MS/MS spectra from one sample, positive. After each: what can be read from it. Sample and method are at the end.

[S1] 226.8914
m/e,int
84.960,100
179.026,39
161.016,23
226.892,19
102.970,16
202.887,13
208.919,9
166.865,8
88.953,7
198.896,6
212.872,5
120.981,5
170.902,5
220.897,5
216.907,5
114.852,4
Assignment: Likely inorganic or metal-containing ion. Estimated probability 0.80. Observed at 0.3 min.

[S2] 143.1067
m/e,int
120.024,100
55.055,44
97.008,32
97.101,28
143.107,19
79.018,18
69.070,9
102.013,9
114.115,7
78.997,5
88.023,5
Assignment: Likely formula C8H14O2 ([M+H]+, ion C8H15O2+). Much of the strong signal is not assigned to this ion. Observed at 3.1 min.

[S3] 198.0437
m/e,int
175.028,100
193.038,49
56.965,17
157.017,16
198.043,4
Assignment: Likely metal adduct ion. Estimated probability 0.65. Observed at 3.3 min.

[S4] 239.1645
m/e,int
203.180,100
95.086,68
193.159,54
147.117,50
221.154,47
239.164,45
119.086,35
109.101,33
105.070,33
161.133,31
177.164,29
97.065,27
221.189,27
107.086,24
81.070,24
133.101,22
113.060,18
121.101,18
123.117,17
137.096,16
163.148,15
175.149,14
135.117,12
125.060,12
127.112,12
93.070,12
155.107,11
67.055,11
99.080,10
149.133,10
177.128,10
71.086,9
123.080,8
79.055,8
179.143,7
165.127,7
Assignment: The ion is C14H23O3+. Estimated probability 0.98. Observed at 3.6 min.
Assigned peaks: 67.055 = C5H7+; 71.086 = C5H11+; 79.055 = C6H7+; 81.070 = C6H9+; 93.070 = C7H9+; 95.086 = C7H11+; 97.065 = C6H9O+; 99.080 = C6H11O+; 105.070 = C8H9+; 107.086 = C8H11+; 109.101 = C8H13+; 113.060 = C6H9O2+; 119.086 = C9H11+; 121.101 = C9H13+; 123.080 = C8H11O+; 123.117 = C9H15+; 125.060 = C7H9O2+; 127.112 = C8H15O+; 133.101 = C10H13+; 135.117 = C10H15+; 137.096 = C9H13O+; 147.117 = C11H15+; 149.133 = C11H17+; 155.107 = C9H15O2+; 161.133 = C12H17+; 163.148 = C12H19+; 165.127 = C11H17O+; 175.149 = C13H19+; 177.128 = C12H17O+; 177.164 = C13H21+; 179.143 = C12H19O+; 193.159 = C13H21O+; 221.154 = C14H21O2+; 239.164 = precursor

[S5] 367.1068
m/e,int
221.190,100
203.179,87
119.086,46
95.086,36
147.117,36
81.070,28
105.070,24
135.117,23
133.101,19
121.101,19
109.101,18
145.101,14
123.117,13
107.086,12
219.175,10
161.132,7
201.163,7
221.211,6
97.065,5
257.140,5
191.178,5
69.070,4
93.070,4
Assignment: Small ions: 161.132 C12H17+, 147.117 C11H15+, 145.101 C11H13+, 135.117 C10H15+, 133.101 C10H13+, 123.117 C9H15+, 121.101 C9H13+, 119.086 C9H11+, 109.101 C8H13+, 107.086 C8H11+, 105.070 C8H9+, 97.065 C6H9O+, 95.086 C7H11+, 81.070 C6H9+. Observed at 4.2 min.

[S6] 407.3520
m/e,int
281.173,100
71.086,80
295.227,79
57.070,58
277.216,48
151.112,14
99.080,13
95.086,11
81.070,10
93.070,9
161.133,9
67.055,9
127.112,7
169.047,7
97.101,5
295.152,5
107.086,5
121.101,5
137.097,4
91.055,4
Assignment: The ion is C26H47O3+. Estimated probability 0.93. Observed at 7.9 min.
Assigned peaks: 57.070 = C4H9+; 67.055 = C5H7+; 71.086 = C5H11+; 81.070 = C6H9+; 91.055 = C7H7+; 93.070 = C7H9+; 95.086 = C7H11+; 97.101 = C7H13+; 99.080 = C6H11O+; 107.086 = C8H11+; 121.101 = C9H13+; 127.112 = C8H15O+; 137.097 = C9H13O+; 151.112 = C10H15O+; 161.133 = C12H17+; 277.216 = C18H29O2+; 295.227 = C18H31O3+
Structure candidates for C26H46O3 [M+H]+, most likely first: 2-ethylhexyl 9-(5-pentylfuran-2-yl)nonanoate, CCCCCc1ccc(CCCCCCCCC(=O)OCC(CC)CCCC)o1: 0.12; 2-ethylhexyl 8-(5-hexylfuran-2-yl)octanoate, CCCCCCc1ccc(CCCCCCCC(=O)OCC(CC)CCCC)o1: 0.09; not listed: 0.79

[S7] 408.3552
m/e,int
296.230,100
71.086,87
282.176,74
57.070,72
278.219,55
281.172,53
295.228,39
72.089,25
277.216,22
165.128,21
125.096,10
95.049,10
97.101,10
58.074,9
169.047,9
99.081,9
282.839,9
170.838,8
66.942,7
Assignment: Ion formula probably C26H47O3+. The selected precursor is its M+1 isotope peak. Observed at 7.9 min.

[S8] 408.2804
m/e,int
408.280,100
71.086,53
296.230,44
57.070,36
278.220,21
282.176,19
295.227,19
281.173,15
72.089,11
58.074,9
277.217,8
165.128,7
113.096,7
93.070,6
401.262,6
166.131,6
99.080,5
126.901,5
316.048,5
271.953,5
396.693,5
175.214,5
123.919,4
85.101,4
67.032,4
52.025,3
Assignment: Small ions: 165.128 C11H17O+, 113.096 C7H13O+, 99.080 C6H11O+, 93.070 C7H9+, 85.101 C6H13+, 71.086 C5H11+, 57.070 C4H9+. Observed at 7.9 min.

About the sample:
Source given for the study: environmental samples
Mass spectrometer: Q Exactive
Sample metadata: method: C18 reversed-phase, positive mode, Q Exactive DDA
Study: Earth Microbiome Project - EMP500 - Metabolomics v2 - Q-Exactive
